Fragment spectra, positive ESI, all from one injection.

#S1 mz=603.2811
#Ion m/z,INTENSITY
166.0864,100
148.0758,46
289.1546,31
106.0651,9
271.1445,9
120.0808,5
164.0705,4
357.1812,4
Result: Low-mass fragments fit 106.0651 C7H8N+. Tentative formulas, best first: C33H39N4O7+ 0.09. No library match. RT 327 s.

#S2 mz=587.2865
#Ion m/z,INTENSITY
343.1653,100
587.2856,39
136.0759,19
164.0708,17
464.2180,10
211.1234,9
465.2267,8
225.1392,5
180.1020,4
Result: Tentatively Phycourobilin, C=CC1=C(C)C(CC2=NC(=Cc3[nH]c(CC4NC(=O)C(C)=C4C=C)c(C)c3CCC(=O)O)C(CCC(=O)O)=C2C)NC1=O (C33H38N4O6, [M+H]+). Likely class: Tetrapyrroles and derivatives. RT 335 s.
Peak assignments: 136.0759 C8H10NO+; 164.0708 C9H10NO2+; 180.1020 C10H14NO2+; 211.1234 C14H15N2+; 225.1392 C15H17N2+; 343.1653 C19H23N2O4+; 464.2180 C26H30N3O5+; 465.2267 C28H33O6+; 587.2856 precursor
Chance of each structure for C33H38N4O6 [M+H]+: Phycourobilin, C=CC1=C(C)C(CC2=NC(=Cc3[nH]c(CC4NC(=O)C(C)=C4C=C)c(C)c3CCC(=O)O)C(CCC(=O)O)=C2C)NC1=O (0.61); not listed (0.39)

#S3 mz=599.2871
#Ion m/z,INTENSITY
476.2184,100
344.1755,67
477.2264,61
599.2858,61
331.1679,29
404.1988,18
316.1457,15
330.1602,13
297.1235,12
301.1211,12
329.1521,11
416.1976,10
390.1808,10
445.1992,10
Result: Likely formula C34H38N4O6 ([M+H]+, ion C34H39N4O6+). RT 346 s.
Peak assignments: 297.1235 C17H17N2O3+; 301.1211 C19H15N3O+•; 329.1521 C21H19N3O+•; 330.1602 C21H20N3O+; 331.1679 C21H21N3O+•; 344.1755 C22H22N3O+; 390.1808 C23H24N3O3+; 416.1976 C25H26N3O3+; 445.1992 C26H27N3O4+•; 476.2184 C27H30N3O5+; 477.2264 C29H33O6+; 599.2858 precursor

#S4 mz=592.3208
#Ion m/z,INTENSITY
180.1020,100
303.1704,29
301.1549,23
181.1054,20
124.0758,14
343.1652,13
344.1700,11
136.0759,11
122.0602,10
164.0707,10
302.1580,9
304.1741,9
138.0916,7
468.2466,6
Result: Low-mass fragments fit 138.0916 C8H12NO+, 136.0759 C8H10NO+, 124.0758 C7H10NO+, 122.0602 C7H8NO+. No formula scored well. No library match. RT 360 s.

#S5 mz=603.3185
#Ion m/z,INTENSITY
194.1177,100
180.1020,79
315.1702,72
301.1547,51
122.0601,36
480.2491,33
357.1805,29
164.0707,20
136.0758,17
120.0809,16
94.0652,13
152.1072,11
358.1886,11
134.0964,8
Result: Likely formula C34H42N4O6 ([M+H]+, ion C34H43N4O6+). RT 374 s.
Peak assignments: 94.0652 C6H8N+; 120.0809 C8H10N+; 122.0601 C7H8NO+; 134.0964 C9H12N+; 136.0758 C8H10NO+; 152.1072 C9H14NO+; 164.0707 C9H10NO2+; 180.1020 C10H14NO2+; 194.1177 C11H16NO2+; 301.1547 C17H21N2O3+; 315.1702 C18H23N2O3+; 357.1805 C20H25N2O4+; 358.1886 C20H26N2O4+•; 480.2491 C27H34N3O5+
Chance of each structure for C34H42N4O6 [M+H]+: C=CC1=C(C)C(Cc2[nH]c(Cc3[nH]c(CC4NC(=O)C(C)=C4C=C)c(C)c3CCC(=O)O)c(CCC(=O)OC)c2C)NC1=O (in silico) (0.06); C=CC1=C(C)C(Cc2[nH]c(Cc3[nH]c(CC4NC(=O)C(C)=C4C=C)c(C)c3CCC(=O)OC)c(CCC(=O)O)c2C)NC1=O (in silico) (0.05); C=CC1=C(C)C(Cc2[nH]c(Cc3[nH]c(CC4NC(=O)C(C=C)=C4C)c(C)c3CCC(=O)OC)c(CCC(=O)O)c2C)NC1=O (in silico) (0.03); not listed (0.86)

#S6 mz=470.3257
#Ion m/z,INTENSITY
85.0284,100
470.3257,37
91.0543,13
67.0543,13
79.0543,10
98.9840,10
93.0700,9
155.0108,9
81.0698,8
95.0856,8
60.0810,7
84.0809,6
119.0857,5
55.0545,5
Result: Ion formula probably C29H44NO4+. Likely class: Fatty Acyls. A better scan would help confirm this. RT 407 s.
Peak assignments: 55.0545 C4H7+; 60.0810 C3H10N+; 67.0543 C5H7+; 79.0543 C6H7+; 81.0698 C6H9+; 84.0809 C5H10N+; 85.0284 C4H5O2+; 91.0543 C7H7+; 93.0700 C7H9+; 95.0856 C7H11+; 119.0857 C9H11+; 470.3257 precursor

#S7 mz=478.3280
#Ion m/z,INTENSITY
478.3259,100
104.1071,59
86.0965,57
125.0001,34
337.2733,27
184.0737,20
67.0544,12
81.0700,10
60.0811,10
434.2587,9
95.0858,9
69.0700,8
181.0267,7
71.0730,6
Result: Low-mass fragments fit 104.1071 C5H14NO+, 95.0858 C7H11+, 86.0965 C5H12N+, 81.0700 C6H9+, 69.0700 C5H9+, 67.0544 C5H7+, 60.0811 C3H10N+. Possible markers: 104.1071 (choline). Tentative formulas, best first: C24H49NO6P+ 0.18. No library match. RT 430 s.

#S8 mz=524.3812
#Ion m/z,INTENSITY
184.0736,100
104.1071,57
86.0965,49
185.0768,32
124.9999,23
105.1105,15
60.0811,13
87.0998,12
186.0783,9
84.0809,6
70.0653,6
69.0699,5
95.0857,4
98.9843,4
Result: Low-mass fragments fit 104.1071 C5H14NO+, 86.0965 C5H12N+, 84.0809 C5H10N+, 70.0653 C4H8N+, 60.0811 C3H10N+. Possible markers: 104.1071 (choline). No formula scored well. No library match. RT 453 s.

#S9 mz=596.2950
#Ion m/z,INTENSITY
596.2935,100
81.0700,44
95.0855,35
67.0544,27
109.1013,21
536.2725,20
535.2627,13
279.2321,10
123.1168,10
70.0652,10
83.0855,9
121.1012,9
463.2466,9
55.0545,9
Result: Mass differences fit C2H4O2 to 536.2725. Low-mass fragments fit 123.1168 C9H15+, 121.1012 C9H13+, 109.1013 C8H13+, 95.0855 C7H11+, 83.0855 C6H11+, 81.0700 C6H9+, 70.0652 C4H8N+, 67.0544 C5H7+, 55.0545 C4H7+. Possible markers: 70.0652 (proline immonium). No formula scored well. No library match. RT 518 s.

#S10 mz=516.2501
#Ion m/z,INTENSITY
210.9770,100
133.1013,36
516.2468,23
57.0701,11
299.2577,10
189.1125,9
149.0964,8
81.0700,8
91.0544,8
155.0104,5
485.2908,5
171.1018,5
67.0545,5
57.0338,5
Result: Low-mass fragments fit 149.0964 C10H13O+, 133.1013 C10H13+, 91.0544 C7H7+, 81.0700 C6H9+, 57.0701 C4H9+. No formula scored well. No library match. RT 519 s.

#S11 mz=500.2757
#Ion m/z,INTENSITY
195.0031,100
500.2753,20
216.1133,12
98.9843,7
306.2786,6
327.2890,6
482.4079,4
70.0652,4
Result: Likely formula C23H44NO7P ([M+Na]+, ion C23H44NNaO7P+). Likely class: Glycerophospholipids. RT 520 s.
Peak assignments: 70.0652 C4H8N+; 195.0031 C3H9NaO6P+; 306.2786 C20H36NO+; 327.2890 C20H39O3+; 500.2753 precursor
Chance of each structure for C23H44NO7P [M+Na]+: GP-NAE 18:2, CCCCCC=CCC=CCCCCCCCC(=O)NCCOP(=O)(O)OCC(O)CO (0.24); not listed (0.76)

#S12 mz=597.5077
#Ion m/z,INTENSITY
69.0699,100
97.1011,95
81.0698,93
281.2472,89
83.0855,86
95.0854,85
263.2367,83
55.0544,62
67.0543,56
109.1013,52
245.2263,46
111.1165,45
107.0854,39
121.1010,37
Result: Low-mass fragments fit 121.1010 C9H13+, 111.1165 C8H15+, 109.1013 C8H13+, 107.0854 C8H11+, 97.1011 C7H13+, 95.0854 C7H11+, 83.0855 C6H11+, 81.0698 C6H9+, 69.0699 C5H9+, 67.0543 C5H7+, 55.0544 C4H7+. No formula scored well. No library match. RT 527 s.

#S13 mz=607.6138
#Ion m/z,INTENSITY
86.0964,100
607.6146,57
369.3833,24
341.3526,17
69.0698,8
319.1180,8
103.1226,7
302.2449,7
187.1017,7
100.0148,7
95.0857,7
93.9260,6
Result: Likely formula C39H78N2O2 ([M+H]+, ion C39H79N2O2+). RT 584 s.
Peak assignments: 69.0698 C5H9+; 86.0964 C5H12N+; 95.0857 C7H11+; 103.1226 C5H15N2+; 341.3526 C21H45N2O+; 369.3833 C23H49N2O+; 607.6146 precursor
Chance of each structure for C39H78N2O2 [M+H]+: CCCCCCCCCCCCCCCCCC(=O)NCCCCCNC(=O)CCCCCCCCCCCCCCC (in silico) (0.17); not listed (0.83)

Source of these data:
Source: Mus musculus
Instrument: Q Exactive
This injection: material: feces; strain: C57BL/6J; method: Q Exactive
Data set: Hyperglycemic Gut Antibiotic Resilience
Tags: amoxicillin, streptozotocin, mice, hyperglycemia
